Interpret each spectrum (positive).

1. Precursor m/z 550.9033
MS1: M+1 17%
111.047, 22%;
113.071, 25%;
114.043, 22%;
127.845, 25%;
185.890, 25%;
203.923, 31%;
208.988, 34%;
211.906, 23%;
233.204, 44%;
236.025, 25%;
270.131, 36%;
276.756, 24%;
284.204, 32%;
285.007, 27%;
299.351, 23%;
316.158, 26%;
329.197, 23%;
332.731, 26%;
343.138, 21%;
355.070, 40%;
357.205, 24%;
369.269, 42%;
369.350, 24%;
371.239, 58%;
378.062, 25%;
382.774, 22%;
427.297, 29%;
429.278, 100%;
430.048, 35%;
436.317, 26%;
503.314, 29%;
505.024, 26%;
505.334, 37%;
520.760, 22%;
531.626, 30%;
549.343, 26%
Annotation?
Reads as multiply charged ion. This ion alone may not settle the call. Elutes at 649 s. CE 15.

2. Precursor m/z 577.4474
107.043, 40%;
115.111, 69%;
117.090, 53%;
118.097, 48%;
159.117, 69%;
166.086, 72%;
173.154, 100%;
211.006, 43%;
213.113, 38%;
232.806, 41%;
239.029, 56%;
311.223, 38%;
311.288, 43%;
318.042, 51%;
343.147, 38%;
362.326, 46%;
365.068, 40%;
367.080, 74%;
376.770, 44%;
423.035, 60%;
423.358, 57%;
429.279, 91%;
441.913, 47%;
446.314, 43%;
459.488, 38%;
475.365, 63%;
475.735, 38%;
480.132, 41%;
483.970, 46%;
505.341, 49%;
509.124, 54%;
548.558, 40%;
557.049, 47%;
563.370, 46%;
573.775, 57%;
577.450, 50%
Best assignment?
Reads as multiply charged ion. This ion alone may not settle the call. The spectrum may be mixed. Elutes at 658 s. CE 15.

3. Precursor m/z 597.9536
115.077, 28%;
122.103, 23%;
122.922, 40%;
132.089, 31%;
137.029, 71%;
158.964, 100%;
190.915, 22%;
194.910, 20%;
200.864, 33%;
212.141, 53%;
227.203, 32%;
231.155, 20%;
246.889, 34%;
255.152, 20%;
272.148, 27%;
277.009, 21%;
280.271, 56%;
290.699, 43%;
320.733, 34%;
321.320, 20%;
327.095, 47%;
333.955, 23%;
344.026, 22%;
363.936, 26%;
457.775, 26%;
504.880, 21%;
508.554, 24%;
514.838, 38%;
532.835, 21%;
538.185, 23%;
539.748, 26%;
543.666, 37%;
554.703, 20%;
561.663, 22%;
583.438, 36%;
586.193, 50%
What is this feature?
Reads as multiply charged ion. This ion alone may not settle the call. The spectrum may be mixed. Elutes at 678 s. CE 15.

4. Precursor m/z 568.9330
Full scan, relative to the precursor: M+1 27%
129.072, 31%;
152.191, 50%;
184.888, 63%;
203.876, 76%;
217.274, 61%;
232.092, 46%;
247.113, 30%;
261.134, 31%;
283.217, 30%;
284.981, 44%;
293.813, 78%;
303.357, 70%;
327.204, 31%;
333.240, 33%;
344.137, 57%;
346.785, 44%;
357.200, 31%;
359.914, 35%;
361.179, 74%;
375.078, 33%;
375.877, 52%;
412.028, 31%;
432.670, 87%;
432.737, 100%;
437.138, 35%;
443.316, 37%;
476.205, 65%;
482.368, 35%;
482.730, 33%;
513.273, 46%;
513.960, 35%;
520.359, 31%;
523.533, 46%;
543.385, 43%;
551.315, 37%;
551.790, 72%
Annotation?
Reads as multiply charged ion. This ion alone may not settle the call. Elutes at 662 s. CE 15.

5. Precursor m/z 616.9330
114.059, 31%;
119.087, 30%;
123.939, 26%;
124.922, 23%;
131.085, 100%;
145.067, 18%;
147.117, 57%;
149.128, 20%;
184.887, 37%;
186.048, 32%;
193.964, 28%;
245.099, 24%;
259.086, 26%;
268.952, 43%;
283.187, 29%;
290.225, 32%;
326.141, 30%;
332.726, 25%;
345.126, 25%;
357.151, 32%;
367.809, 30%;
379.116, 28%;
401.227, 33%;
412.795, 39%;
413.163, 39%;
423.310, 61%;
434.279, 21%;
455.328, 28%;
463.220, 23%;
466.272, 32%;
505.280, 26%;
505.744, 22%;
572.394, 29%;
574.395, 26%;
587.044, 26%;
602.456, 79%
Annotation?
Fragments with one fitting formula: 149.128 C6H17N2O2+, 147.117 C11H15+. The spectrum may be mixed. Elutes at 684 s. CE 15.

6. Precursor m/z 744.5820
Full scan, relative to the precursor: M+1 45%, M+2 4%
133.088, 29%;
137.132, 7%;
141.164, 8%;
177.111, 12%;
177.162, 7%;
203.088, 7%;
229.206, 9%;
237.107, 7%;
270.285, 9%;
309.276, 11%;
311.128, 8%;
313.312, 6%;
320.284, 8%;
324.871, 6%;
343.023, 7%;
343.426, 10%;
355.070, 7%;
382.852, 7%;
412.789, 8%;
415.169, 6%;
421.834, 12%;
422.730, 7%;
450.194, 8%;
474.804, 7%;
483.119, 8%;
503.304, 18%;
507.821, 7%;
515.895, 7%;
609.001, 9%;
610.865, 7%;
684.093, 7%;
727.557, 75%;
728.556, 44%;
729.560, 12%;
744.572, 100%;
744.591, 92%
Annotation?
Best ion formula, uncertain: C38H82NO12+. The call may need more than this one scan. Elutes at 633 s. CE 15.
Fragment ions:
- 137.132 C10H17+
- 141.164 C10H21+
- 177.162 C13H21+
- 313.312 C20H41O2+
- 503.304 C22H47O12+
- 727.557 C38H79O12+
- 728.556 C37H78NO12+
- 744.591 precursor

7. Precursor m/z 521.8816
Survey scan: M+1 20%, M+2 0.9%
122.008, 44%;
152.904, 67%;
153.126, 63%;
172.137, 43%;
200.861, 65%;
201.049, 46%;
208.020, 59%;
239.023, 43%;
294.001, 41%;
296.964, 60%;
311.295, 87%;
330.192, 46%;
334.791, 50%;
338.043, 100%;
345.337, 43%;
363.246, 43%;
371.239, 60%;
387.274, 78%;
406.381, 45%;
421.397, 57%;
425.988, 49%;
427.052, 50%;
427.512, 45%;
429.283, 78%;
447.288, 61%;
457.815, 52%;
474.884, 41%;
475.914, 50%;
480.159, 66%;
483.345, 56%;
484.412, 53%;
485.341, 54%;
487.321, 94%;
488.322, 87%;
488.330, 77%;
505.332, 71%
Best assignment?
Reads as multiply charged ion. This ion alone may not settle the call. Elutes at 629 s. CE 15.

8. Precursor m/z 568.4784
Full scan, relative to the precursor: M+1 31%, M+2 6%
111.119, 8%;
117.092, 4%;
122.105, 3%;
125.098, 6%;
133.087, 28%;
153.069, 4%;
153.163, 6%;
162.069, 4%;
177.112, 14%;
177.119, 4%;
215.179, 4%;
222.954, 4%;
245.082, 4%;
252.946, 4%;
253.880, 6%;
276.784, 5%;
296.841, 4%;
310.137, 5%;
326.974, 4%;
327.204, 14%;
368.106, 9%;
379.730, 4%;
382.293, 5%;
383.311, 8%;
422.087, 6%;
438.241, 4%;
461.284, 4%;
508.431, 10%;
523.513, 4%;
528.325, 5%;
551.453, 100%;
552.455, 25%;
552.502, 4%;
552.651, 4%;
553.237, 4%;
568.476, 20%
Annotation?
Neutral losses: NH3 to 551.453. Fragments with one fitting formula: 153.163 C11H21+. Elutes at 638 s. CE 15.

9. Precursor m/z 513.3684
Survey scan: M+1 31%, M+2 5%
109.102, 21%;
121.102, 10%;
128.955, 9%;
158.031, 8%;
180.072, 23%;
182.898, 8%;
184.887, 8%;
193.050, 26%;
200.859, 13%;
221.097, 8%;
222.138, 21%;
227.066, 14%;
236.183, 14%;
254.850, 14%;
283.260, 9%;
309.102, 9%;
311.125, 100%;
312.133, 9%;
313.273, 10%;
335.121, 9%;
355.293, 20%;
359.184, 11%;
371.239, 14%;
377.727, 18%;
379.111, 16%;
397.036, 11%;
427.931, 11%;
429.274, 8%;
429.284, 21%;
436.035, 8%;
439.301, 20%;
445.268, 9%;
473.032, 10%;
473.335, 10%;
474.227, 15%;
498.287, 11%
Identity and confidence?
Fragments with one fitting formula: 121.102 C9H13+, 109.102 C8H13+. Elutes at 631 s. CE 15.

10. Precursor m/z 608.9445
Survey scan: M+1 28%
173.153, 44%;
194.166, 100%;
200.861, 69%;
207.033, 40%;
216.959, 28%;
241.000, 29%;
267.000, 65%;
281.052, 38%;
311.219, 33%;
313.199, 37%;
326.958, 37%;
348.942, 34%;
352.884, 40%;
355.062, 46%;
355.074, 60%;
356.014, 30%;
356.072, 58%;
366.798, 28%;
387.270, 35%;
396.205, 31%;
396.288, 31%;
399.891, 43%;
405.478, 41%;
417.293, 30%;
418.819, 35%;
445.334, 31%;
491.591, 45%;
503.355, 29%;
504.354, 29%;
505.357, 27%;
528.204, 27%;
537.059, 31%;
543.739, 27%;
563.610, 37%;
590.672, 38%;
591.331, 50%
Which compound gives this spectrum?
Reads as multiply charged ion. This ion alone may not settle the call. Elutes at 681 s. CE 15.

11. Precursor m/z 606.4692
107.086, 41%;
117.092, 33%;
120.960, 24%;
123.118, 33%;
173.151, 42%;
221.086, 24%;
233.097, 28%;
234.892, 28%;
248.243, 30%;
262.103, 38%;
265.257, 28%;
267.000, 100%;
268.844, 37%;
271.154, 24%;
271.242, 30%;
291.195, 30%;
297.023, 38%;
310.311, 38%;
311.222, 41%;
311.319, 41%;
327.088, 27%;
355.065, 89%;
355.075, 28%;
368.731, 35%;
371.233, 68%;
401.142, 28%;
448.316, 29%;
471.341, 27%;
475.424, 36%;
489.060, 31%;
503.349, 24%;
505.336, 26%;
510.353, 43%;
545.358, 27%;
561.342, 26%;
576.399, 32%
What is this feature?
Reads as multiply charged ion. This ion alone may not settle the call. The spectrum may be mixed. Elutes at 676 s. CE 15.

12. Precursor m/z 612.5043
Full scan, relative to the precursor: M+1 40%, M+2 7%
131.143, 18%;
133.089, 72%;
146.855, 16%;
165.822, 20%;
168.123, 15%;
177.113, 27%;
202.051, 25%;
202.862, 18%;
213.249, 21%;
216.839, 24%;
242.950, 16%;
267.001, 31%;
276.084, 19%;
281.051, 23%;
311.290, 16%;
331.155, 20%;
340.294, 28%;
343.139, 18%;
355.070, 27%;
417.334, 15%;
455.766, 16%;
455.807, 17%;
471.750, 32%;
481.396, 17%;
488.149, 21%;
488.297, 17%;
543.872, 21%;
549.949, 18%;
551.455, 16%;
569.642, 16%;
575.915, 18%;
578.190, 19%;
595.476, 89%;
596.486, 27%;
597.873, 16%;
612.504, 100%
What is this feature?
Neutral losses: NH3 to 595.476. Fragments with one fitting formula: 131.143 C8H19O+. Elutes at 637 s. CE 15.

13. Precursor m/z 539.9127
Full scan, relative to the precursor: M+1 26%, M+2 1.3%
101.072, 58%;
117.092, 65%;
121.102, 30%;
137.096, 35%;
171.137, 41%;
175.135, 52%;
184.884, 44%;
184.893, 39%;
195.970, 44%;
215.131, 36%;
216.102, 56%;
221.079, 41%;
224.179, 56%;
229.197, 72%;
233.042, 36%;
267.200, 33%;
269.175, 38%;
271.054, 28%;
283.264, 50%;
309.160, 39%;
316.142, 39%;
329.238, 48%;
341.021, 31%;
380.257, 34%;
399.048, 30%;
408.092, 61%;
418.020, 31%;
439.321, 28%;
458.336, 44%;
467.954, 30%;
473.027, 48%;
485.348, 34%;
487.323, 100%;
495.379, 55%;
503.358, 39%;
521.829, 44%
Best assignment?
Reads as multiply charged ion. This ion alone may not settle the call. Elutes at 646 s. CE 15.

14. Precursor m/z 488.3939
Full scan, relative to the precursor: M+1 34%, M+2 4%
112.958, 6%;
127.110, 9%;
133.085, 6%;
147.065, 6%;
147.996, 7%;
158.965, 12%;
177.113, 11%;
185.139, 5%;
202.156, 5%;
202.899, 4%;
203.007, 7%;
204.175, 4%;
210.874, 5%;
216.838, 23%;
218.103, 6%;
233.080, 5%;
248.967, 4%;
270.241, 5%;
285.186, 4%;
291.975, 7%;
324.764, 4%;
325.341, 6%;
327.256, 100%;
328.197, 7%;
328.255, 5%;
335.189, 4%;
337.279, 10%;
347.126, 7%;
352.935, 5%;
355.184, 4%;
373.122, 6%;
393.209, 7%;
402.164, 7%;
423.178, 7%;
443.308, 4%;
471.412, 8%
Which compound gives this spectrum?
Best ion formula, uncertain: C27H54NO6+. Elutes at 691 s. CE 15.
Fragment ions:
- 147.065 C6H11O4+
- 204.175 C14H22N+
- 218.103 C9H16NO5+
- 270.241 C16H32NO2+
- 327.256 C19H35O4+

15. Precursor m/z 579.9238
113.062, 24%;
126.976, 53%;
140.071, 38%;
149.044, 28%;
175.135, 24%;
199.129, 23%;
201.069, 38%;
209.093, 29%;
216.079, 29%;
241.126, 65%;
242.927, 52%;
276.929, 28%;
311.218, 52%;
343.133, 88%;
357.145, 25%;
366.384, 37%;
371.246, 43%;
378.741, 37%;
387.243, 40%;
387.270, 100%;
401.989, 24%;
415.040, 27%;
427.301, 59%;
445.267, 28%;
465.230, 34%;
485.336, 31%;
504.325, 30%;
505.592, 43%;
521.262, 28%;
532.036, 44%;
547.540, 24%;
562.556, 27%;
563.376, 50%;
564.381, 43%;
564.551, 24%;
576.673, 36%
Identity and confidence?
Reads as multiply charged ion. This ion alone may not settle the call. The spectrum may be mixed. Elutes at 659 s. CE 15.

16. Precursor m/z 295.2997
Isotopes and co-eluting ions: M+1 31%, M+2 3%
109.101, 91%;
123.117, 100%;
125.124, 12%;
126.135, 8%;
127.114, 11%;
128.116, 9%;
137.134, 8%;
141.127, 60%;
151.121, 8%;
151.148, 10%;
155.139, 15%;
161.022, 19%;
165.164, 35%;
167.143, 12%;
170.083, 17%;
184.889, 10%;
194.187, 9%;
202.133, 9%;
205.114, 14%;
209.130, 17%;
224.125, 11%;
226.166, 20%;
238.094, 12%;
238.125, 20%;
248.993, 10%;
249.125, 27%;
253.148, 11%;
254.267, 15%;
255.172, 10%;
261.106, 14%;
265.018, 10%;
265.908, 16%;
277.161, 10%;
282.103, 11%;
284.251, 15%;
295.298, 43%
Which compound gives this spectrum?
Best ion formula, uncertain: C20H39O+. Elutes at 653 s. CE 15.
Fragment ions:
- 109.101 C8H13+
- 123.117 C9H15+
- 141.127 C9H17O+
- 151.148 C11H19+
- 165.164 C12H21+
- 167.143 C11H19O+
- 295.298 precursor

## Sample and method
MS platform: Waters SYNAPT G2-S
